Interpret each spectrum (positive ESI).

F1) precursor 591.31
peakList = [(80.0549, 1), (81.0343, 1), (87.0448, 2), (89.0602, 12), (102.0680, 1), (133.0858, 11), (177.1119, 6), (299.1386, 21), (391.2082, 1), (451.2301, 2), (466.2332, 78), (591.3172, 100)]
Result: Best ion formula, uncertain: C33H41N4O6+. What was isolated is the M+2 isotope of that ion. RT 291 s.

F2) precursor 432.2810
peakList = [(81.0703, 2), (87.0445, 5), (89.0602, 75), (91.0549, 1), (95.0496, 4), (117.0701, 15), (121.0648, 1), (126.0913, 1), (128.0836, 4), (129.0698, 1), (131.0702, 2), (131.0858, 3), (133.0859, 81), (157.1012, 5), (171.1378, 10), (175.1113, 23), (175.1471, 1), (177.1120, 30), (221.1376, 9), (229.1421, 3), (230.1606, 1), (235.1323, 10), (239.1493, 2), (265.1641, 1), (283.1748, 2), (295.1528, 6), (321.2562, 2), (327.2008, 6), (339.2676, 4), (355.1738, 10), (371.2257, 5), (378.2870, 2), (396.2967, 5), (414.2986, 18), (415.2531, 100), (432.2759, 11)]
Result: Small ions: 117.0701 C9H9+, 89.0602 C4H9O2+. Possible markers: 89.0602 (polyethylene glycol unit). RT 292 s.

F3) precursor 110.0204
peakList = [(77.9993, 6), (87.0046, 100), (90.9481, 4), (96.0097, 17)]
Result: Reads as magnesium adduct ion (MgC2H4N3O+). RT 294 s.

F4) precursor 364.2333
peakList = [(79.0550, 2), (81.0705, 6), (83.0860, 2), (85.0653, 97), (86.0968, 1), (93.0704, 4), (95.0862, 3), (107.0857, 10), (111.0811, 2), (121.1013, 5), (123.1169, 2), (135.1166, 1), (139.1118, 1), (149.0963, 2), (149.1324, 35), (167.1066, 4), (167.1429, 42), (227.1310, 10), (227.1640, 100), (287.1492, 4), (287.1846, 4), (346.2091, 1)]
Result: Small ions: 167.1429 C11H19O+, 149.1324 C11H17+, 121.1013 C9H13+, 107.0857 C8H11+, 85.0653 C5H9O+, 81.0705 C6H9+. RT 294 s.

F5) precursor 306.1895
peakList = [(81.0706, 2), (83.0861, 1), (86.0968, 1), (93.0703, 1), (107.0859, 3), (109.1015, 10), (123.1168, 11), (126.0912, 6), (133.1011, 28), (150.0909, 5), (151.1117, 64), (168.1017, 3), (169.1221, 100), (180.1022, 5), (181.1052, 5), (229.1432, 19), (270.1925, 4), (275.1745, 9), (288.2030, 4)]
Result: Small ions: 151.1117 C10H15O+, 126.0912 C7H12NO+, 123.1168 C9H15+, 109.1015 C8H13+. RT 296 s.

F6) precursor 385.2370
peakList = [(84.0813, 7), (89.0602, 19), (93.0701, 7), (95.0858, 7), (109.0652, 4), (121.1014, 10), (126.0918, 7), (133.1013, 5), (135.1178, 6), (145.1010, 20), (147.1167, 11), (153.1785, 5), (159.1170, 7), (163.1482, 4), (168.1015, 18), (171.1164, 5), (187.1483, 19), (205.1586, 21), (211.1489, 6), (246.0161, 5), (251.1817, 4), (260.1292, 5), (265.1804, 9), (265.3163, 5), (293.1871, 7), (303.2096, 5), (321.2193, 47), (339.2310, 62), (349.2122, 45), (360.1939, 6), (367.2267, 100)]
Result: Small ions: 159.1170 C12H15+, 147.1167 C11H15+, 145.1010 C11H13+, 126.0918 C7H12NO+, 121.1014 C9H13+, 95.0858 C7H11+, 93.0701 C7H9+, 89.0602 C4H9O2+, 84.0813 C5H10N+. Possible markers: 89.0602 (polyethylene glycol unit). RT 296 s.

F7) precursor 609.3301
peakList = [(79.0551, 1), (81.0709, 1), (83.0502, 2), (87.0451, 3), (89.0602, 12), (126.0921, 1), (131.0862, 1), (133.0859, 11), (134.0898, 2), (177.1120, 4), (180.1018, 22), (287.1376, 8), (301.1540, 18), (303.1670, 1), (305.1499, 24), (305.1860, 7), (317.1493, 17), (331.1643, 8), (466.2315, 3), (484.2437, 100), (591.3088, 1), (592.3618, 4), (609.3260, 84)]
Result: Small ions: 89.0602 C4H9O2+. RT 298 s.

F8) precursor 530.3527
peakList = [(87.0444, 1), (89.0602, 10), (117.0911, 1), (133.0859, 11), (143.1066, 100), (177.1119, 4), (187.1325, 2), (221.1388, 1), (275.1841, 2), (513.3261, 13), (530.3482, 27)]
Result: Small ions: 143.1066 C8H15O2+, 89.0602 C4H9O2+. RT 299 s.

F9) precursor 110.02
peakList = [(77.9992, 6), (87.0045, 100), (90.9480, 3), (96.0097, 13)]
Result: Reads as magnesium adduct ion (MgC2H4N3O+). RT 300 s.

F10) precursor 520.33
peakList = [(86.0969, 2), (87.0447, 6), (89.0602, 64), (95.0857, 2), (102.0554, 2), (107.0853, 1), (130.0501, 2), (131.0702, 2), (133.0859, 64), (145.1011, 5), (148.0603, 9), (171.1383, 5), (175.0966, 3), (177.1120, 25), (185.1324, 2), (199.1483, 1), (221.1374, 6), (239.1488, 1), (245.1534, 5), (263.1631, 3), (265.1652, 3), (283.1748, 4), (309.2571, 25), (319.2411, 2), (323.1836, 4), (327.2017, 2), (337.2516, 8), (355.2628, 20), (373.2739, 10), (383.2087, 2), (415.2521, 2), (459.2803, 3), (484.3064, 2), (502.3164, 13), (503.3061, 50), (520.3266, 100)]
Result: Small ions: 171.1383 C10H19O2+, 145.1011 C11H13+, 89.0602 C4H9O2+, 87.0447 C4H7O2+. Possible markers: 89.0602 (polyethylene glycol unit). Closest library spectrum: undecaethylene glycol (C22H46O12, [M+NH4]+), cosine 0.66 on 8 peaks; too weak to name it. RT 301 s.

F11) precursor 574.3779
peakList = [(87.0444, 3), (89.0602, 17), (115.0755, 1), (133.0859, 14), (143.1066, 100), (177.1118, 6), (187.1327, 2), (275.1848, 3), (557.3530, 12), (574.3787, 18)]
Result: Small ions: 143.1066 C8H15O2+, 89.0602 C4H9O2+. Possible markers: 89.0602 (polyethylene glycol unit). RT 301 s.

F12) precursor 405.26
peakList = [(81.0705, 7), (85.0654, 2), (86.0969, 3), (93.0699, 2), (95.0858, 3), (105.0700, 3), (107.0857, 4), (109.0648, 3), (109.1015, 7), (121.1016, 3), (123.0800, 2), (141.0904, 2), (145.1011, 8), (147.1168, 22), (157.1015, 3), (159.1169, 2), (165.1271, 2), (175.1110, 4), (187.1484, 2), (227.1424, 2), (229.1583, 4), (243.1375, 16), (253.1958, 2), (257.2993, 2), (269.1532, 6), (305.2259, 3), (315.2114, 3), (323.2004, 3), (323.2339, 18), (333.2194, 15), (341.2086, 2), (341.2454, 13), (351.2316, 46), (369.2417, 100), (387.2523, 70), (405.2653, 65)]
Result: Small ions: 147.1168 C11H15+, 145.1011 C11H13+, 109.1015 C8H13+, 81.0705 C6H9+. RT 303 s.

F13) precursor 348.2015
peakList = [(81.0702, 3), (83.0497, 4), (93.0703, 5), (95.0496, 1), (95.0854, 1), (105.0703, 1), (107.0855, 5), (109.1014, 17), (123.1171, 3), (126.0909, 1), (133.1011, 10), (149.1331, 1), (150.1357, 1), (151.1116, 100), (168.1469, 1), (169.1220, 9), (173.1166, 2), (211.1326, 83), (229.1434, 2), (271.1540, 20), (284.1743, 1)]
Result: Small ions: 151.1116 C10H15O+, 109.1014 C8H13+, 93.0703 C7H9+. RT 304 s.

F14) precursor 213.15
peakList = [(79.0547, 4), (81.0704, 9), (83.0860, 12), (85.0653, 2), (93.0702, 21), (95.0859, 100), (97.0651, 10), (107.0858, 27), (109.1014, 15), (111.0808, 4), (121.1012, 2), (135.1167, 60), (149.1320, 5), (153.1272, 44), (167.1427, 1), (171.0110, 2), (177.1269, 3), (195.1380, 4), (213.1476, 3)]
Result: Small ions: 153.1272 C10H17O+, 149.1320 C11H17+, 135.1167 C10H15+, 109.1014 C8H13+, 107.0858 C8H11+, 97.0651 C6H9O+, 95.0859 C7H11+, 93.0702 C7H9+, 83.0860 C6H11+, 81.0704 C6H9+. RT 304 s.

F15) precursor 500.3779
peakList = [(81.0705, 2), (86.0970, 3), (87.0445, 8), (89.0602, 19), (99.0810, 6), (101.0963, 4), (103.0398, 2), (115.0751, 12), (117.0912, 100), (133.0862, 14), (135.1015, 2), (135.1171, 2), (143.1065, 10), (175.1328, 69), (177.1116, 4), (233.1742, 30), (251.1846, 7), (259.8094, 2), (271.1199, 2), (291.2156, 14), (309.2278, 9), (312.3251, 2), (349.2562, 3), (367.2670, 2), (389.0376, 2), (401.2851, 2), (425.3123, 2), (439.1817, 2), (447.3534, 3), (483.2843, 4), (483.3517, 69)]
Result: Small ions: 143.1065 C8H15O2+, 117.0912 C6H13O2+, 99.0810 C6H11O+, 89.0602 C4H9O2+, 87.0445 C4H7O2+. Possible markers: 89.0602 (polyethylene glycol unit). RT 305 s.

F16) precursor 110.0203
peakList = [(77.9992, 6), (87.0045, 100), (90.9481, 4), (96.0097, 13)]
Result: Reads as magnesium adduct ion (MgC2H4N3O+). RT 306 s.

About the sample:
Organism: Homo sapiens
Acquired on: Q Exactive
Material: feces
Method: Q Exactive
Study: AMG SeedGrant
